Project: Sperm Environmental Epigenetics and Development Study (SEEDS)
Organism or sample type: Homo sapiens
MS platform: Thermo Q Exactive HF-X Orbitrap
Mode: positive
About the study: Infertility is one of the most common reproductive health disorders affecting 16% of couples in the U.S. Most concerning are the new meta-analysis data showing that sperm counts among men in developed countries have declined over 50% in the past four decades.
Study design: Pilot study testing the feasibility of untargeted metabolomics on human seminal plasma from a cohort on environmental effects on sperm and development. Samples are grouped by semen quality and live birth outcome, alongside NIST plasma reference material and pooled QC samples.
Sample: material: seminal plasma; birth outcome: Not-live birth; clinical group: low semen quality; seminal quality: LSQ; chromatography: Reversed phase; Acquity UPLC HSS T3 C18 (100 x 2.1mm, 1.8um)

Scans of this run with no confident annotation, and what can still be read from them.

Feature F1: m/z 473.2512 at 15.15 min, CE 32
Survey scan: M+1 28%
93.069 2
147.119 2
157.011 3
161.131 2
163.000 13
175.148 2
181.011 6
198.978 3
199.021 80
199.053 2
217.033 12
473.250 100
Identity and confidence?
[M+Na]+ of C25H38O7; a weak lead is CC12C=CCC1C1CCC3CC(OC4OC(C(=O)O)C(O)C(O)C4O)CCC3(C)C1CC2 or something close to it. (p = 0.51).
Chance of each structure for C25H38O7 [M+Na]+: CC12C=CCC1C1CCC3CC(OC4OC(C(=O)O)C(O)C(O)C4O)CCC3(C)C1CC2 51%; none of these 49%
Peaks: 473.250 C25H38NaO7+ (precursor); 199.021 C6H8NaO6+; 181.011 C6H6NaO5+; 163.000 C6H4NaO4+

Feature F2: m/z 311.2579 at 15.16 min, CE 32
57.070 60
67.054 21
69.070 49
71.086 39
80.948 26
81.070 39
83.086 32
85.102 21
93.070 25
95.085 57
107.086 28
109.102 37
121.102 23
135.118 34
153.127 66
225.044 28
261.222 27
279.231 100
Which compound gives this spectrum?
Composition C19H35O3+; not identified further. May be an in-source fragment. (p = 1.00) The spectrum may be mixed.
Peaks: 261.222 C18H29O+ loss of CH6O2; 153.127 C10H17O+ loss of C9H18O2; 135.118 C10H15+ loss of C9H20O3; 121.102 C9H13+ loss of C10H22O3; 109.102 C8H13+; 107.086 C8H11+; 95.085 C7H11+; 93.070 C7H9+; 85.102 C6H13+; 83.086 C6H11+; 81.070 C6H9+; 71.086 C5H11+; 69.070 C5H9+; 67.054 C5H7+; 57.070 C4H9+

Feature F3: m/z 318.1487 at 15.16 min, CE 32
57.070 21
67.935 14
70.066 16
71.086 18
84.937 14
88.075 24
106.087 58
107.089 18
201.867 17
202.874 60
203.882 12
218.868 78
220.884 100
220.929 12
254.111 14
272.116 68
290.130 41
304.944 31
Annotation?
By mass alone: 106.087 C4H12NO2+, 88.075 C4H10NO+, 71.086 C5H11+, 70.066 C4H8N+, 57.070 C4H9+. Commonly read as 70.066 (proline immonium), though other structures fit. No confident formula. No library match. The spectrum may be mixed.

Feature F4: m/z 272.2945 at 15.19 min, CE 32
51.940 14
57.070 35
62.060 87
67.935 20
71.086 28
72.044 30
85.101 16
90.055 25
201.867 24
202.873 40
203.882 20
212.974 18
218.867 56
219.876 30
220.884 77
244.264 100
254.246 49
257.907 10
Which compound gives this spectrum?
Ion formula probably C17H38NO+. This spectrum alone may not be enough to confirm it. The spectrum may be mixed.

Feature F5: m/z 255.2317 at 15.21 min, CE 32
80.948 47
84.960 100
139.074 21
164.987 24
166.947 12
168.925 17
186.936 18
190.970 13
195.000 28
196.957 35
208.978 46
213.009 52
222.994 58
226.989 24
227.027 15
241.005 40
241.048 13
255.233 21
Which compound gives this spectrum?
Ion formula probably C16H31O2+. This spectrum alone may not be enough to confirm it. Some main peaks are unassigned, so the spectrum may be mixed. The spectrum may be mixed.

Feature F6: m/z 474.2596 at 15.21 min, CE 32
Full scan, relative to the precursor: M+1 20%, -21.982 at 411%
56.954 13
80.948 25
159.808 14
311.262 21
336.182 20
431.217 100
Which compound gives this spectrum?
Tentatively the lipid LPE 16:1 (C21H42NO7P, [M+Na]+). (p = 0.63).
Peaks: 431.217 C19H37NaO7P+ loss of C2H5N

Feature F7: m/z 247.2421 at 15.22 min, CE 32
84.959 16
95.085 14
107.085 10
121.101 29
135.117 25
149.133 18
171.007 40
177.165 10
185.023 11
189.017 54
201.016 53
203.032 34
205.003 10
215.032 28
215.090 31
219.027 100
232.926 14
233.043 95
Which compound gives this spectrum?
By mass alone: 149.133 C11H17+, 135.117 C10H15+, 121.101 C9H13+, 95.085 C7H11+. No confident formula. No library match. The spectrum may be mixed.

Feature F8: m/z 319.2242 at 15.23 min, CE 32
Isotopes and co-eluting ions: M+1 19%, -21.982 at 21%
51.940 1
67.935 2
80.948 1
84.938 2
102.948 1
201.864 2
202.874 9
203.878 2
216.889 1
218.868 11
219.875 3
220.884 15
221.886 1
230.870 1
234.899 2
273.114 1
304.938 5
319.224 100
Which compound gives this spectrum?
Ion formula probably C18H32NaO3+. This ion alone may not settle the call.

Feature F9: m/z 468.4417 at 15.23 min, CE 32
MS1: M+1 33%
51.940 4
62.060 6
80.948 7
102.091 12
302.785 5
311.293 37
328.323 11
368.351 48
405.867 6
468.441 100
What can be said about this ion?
Composition C29H58NO3+; not identified further. A better scan would help confirm this.

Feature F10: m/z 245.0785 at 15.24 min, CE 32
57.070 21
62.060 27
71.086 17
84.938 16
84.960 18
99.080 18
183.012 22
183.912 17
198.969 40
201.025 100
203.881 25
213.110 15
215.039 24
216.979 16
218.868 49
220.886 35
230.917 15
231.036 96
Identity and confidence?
By mass alone: 99.080 C6H11O+, 71.086 C5H11+, 62.060 C2H8NO+, 57.070 C4H9+. No confident formula. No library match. The spectrum may be mixed.

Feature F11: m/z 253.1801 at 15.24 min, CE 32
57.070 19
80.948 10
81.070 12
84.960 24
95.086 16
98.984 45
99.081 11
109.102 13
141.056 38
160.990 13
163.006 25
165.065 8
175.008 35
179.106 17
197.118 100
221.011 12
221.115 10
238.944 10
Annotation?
Ion formula probably C15H25O3+. The spectrum may be mixed.

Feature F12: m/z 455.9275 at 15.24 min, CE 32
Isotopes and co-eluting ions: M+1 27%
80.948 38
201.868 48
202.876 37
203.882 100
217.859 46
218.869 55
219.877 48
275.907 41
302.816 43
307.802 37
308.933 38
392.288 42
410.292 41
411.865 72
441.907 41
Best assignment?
Reads as inorganic or metal-containing ion. (p = 0.80)

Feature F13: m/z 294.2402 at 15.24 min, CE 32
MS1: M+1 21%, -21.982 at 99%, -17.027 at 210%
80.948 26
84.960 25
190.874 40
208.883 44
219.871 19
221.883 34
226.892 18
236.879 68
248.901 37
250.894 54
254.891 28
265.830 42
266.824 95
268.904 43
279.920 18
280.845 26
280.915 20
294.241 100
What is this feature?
Composition C16H33NNaO2+; not identified further. This ion alone may not settle the call. Some main peaks are unassigned, so the spectrum may be mixed.

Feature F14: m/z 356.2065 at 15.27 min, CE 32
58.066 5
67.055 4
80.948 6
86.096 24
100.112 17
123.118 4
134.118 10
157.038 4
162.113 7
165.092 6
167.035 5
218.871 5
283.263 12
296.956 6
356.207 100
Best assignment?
By mass alone: 165.092 C10H13O2+, 162.113 C7H16NO3+, 134.118 C6H16NO2+, 100.112 C6H14N+, 86.096 C5H12N+, 58.066 C3H8N+. Commonly read as 86.096 (leucine or isoleucine immonium), though other structures fit. No confident formula. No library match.

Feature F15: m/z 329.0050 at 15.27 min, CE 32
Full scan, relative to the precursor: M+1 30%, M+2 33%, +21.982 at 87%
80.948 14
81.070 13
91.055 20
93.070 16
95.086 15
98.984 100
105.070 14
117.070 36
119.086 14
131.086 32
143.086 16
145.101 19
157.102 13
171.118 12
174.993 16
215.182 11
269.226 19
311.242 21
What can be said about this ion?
Ion formula probably C9H19Cl3O4P+. The selected precursor is its M+2 isotope peak.
